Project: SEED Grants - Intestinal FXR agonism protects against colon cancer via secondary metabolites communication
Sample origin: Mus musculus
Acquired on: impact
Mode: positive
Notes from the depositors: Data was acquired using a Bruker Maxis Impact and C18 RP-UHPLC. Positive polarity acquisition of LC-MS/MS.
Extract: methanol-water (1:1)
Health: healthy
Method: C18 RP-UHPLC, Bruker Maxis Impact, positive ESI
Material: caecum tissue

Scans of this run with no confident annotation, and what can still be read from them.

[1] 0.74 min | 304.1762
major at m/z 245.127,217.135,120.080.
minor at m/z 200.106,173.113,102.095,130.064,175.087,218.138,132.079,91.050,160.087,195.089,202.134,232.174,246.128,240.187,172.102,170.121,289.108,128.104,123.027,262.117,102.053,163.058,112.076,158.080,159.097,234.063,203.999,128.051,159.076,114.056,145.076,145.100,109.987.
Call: [M+H]+ of C15H21N5O2; probably N=C(N)NCCCC1NC(=O)C(Cc2ccccc2)NC1=O or a near isomer. Estimated probability 0.70.
Annotated peaks: m/z 91.050 C2H7N2O2+ | m/z 112.076 C6H10NO+ | m/z 114.056 C5H8NO2+ | m/z 120.080 C8H10N+ | m/z 145.076 C9H9N2+ | m/z 145.100 C11H13+ | m/z 160.087 C9H10N3+ | m/z 175.087 C10H11N2O+ | m/z 200.106 C13H14NO+ | m/z 202.134 C12H16N3+
Candidates for C15H21N5O2 [M+H]+, with the chance of each: N=C(N)NCCCC1NC(=O)C(Cc2ccccc2)NC1=O: 0.70 | other: 0.30

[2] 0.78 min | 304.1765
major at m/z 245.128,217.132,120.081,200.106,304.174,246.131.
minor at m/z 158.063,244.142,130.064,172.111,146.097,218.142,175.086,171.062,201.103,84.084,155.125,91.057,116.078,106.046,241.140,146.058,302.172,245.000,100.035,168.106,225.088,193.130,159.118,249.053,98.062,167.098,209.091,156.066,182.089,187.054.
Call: [M+H]+ of C15H21N5O2; probably N=C(N)NCCCC1NC(=O)C(Cc2ccccc2)NC1=O or a near isomer. Likely class: Carboxylic acids and derivatives. A better scan would help confirm this. Estimated probability 0.71.
Annotated peaks: m/z 120.081 C8H10N+ | m/z 175.086 C10H11N2O+ | m/z 200.106 C13H14NO+ | m/z 201.103 C12H13N2O+ | m/z 245.128 C14H17N2O2+
Candidates for C15H21N5O2 [M+H]+, with the chance of each: N=C(N)NCCCC1NC(=O)C(Cc2ccccc2)NC1=O: 0.71 | other: 0.29

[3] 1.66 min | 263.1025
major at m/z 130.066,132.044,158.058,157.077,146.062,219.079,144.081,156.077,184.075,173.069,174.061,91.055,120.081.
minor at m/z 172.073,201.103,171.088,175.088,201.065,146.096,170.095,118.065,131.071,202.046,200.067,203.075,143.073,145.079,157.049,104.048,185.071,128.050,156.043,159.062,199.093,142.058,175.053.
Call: Tentative composition C13H15N2O4+. A better scan would help confirm this. Estimated probability 0.75.
Annotated peaks: m/z 91.055 C7H7+ | m/z 118.065 C8H8N+ | m/z 120.081 C8H10N+ | m/z 130.066 C9H8N+ | m/z 132.044 C8H6NO+ | m/z 143.073 C10H9N+• | m/z 144.081 C10H10N+ | m/z 146.096 C10H12N+ | m/z 157.049 C7H9O4+ | m/z 157.077 C10H9N2+ | m/z 170.095 C12H12N+ | m/z 184.075 C12H10NO+ | m/z 185.071 C11H9N2O+ | m/z 201.065 C11H9N2O2+ | m/z 201.103 C12H13N2O+
Candidates for C13H14N2O4 [M+H]+, with the chance of each: CC(=O)N1C(C(=O)O)CC2(O)c3ccccc3NC12: 0.21 | other: 0.79

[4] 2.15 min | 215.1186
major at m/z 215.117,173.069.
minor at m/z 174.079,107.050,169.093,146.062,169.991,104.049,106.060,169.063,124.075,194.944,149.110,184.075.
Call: Ion formula C13H15N2O+; adduct and structure open. A better scan would help confirm this.

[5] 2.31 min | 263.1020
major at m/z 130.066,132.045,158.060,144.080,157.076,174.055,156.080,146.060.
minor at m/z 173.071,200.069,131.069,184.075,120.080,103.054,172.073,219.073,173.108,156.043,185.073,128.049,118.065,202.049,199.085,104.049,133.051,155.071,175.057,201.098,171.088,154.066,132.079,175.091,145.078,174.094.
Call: Ranked ion formulas (unconfirmed): C13H15N2O4+ 0.72. The first would be C13H14N2O4 as [M+H]+. Under C13H15N2O4+: fragment formulas: 202.049 C11H8NO3+, 199.085 C12H11N2O+, 184.075 C12H10NO+, 174.055 C10H8NO2+, 173.108 C11H13N2+, 173.071 C10H9N2O+, 158.060 C10H8NO+, 157.076 C10H9N2+, 156.080 C11H10N+, 156.043 C10H6NO+, 155.071 C8H11O3+, 154.066 C11H8N+, 146.060 C9H8NO+, 144.080 C10H10N+, 132.045 C8H6NO+, 130.066 C9H8N+, 128.049 C9H6N+, 120.080 C8H10N+, 118.065 C8H8N+, 104.049 C7H6N+, 103.054 C8H7+.

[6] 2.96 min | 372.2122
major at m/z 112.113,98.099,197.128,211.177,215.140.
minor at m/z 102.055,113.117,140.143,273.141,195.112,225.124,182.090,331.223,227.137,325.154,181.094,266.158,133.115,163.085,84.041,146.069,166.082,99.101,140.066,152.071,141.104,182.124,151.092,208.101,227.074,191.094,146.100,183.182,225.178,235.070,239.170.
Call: Small ions: 152.071 C8H10NO2+, 140.143 C9H18N+, 102.055 C4H8NO2+.

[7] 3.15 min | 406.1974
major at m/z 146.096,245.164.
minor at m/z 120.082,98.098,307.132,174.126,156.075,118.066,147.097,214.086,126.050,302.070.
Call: Tentative composition C20H28N3O6+. Estimated probability 0.62.
Annotated peaks: m/z 118.066 C8H8N+ | m/z 146.096 C10H12N+ | m/z 214.086 C13H12NO2+ | m/z 245.164 C15H21N2O+

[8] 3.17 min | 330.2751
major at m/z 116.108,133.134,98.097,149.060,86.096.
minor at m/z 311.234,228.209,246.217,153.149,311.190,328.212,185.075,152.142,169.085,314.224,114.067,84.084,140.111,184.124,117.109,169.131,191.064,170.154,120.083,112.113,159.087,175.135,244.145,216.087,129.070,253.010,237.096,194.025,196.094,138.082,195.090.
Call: Ranked ion formulas (unconfirmed): C17H36N3O3+ 0.18. Small ions: 170.154 C10H20NO+, 133.134 C6H17N2O+, 129.070 C10H9+, 116.108 C6H14NO+, 98.097 C6H12N+, 86.096 C5H12N+. Possible markers: 86.096 (leucine or isoleucine immonium).

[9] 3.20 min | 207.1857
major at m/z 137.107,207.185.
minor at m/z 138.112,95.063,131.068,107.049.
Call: Tentative composition C13H23N2+. The call may need more than this one scan. Estimated probability 0.84.
Annotated peaks: m/z 137.107 C8H13N2+ | m/z 207.185 C13H23N2+ (precursor)

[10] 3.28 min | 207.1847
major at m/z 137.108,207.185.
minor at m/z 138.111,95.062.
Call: Ion C13H23N2+, likely [M+H]+ of C13H22N2; structure open. Estimated probability 0.83.
Annotated peaks: m/z 137.108 C8H13N2+

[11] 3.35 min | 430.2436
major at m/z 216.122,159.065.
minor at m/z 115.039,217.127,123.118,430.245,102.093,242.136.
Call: Likely COC(=O)CCC(=O)OCCN1C(C)(C)CC(OC(=O)CCC(=O)OC)CC1(C)C (C21H35NO8, [M+H]+). Estimated probability 0.77.
Annotated peaks: m/z 115.039 C5H7O3+ from *C(=O)CCC(=O)OC | m/z 159.065 C7H11O4+ from *CCOC(=O)CCC(=O)OC | m/z 216.122 C10H18NO4+ | m/z 430.245 C21H36NO8+ (precursor)
Candidates for C21H35NO8 [M+H]+, with the chance of each: COC(=O)CCC(=O)OCCN1C(C)(C)CC(OC(=O)CCC(=O)OC)CC1(C)C: 0.77 | other: 0.23

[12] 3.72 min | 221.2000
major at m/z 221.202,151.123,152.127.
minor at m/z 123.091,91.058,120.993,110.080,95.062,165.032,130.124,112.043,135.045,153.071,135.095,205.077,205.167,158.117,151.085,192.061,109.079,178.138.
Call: Ion formula C14H25N2+; adduct and structure open. A better scan would help confirm this. Estimated probability 0.97.
Annotated peaks: m/z 123.091 C7H11N2+ | m/z 151.123 C9H15N2+ | m/z 221.202 C14H25N2+ (precursor)

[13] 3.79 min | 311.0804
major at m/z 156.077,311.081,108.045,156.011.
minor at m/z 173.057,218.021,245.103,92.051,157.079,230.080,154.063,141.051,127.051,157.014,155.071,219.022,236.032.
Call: Likely Sulfadimethoxine, COc1cc(NS(=O)(=O)c2ccc(N)cc2)nc(OC)n1 (C12H14N4O4S, [M+H]+). Estimated probability 0.77.
Annotated peaks: m/z 108.045 C6H6NO+ | m/z 127.051 C5H7N2O2+ | m/z 155.071 C8H11O3+ | m/z 156.011 C6H6NO2S+ from *S(=O)(=O)c1ccc(N)cc1 | m/z 156.077 C6H10N3O2+ from *Nc1cc(OC)nc(OC)n1 | m/z 245.103 C12H13N4O2+ | m/z 311.081 C12H15N4O4S+ (precursor)
Candidates for C12H14N4O4S [M+H]+, with the chance of each: Sulfadimethoxine, COc1cc(NS(=O)(=O)c2ccc(N)cc2)nc(OC)n1: 0.77 | sulphamoprine, COc1cc(OC)nc(NS(=O)(=O)c2ccc(N)cc2)n1: 0.09 | Sulfadoxine, COc1ncnc(NS(=O)(=O)c2ccc(N)cc2)c1OC: 0.05 | other: 0.09

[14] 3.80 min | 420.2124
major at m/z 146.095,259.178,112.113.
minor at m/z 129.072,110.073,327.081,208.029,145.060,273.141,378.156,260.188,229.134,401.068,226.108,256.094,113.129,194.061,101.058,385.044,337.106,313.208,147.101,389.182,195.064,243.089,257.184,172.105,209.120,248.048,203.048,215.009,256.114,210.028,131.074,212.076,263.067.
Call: Small ions: 145.060 C5H9N2O3+, 112.113 C7H14N+.

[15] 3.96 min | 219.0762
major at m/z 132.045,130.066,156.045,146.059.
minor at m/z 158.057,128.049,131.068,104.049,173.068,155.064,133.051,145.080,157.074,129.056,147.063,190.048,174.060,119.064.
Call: Ion C11H11N2O3+, likely [M+H]+ of C11H10N2O3; structure open. Estimated probability 0.90.
Annotated peaks: m/z 104.049 C7H6N+ | m/z 128.049 C9H6N+ | m/z 130.066 C9H8N+ | m/z 132.045 C8H6NO+ | m/z 156.045 C10H6NO+

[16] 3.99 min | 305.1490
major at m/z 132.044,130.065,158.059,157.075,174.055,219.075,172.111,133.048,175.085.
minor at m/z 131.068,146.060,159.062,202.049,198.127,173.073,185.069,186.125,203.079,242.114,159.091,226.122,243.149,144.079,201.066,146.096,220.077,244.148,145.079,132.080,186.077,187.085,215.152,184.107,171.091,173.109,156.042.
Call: Ion C16H21N2O4+, likely [M+H]+ of C16H20N2O4; structure open. Estimated probability 0.89.
Annotated peaks: m/z 130.065 C9H8N+ | m/z 132.044 C8H6NO+ | m/z 146.060 C9H8NO+ | m/z 146.096 C10H12N+ | m/z 157.075 C10H9N2+ | m/z 158.059 C10H8NO+ | m/z 159.091 C10H11N2+ | m/z 171.091 C11H11N2+ | m/z 172.111 C12H14N+ | m/z 174.055 C10H8NO2+ | m/z 186.077 C8H12NO4+ | m/z 198.127 C14H16N+ | m/z 201.066 C11H9N2O2+ | m/z 202.049 C11H8NO3+ | m/z 219.075 C11H11N2O3+ | m/z 226.122 C15H16NO+ | m/z 243.149 C15H19N2O+
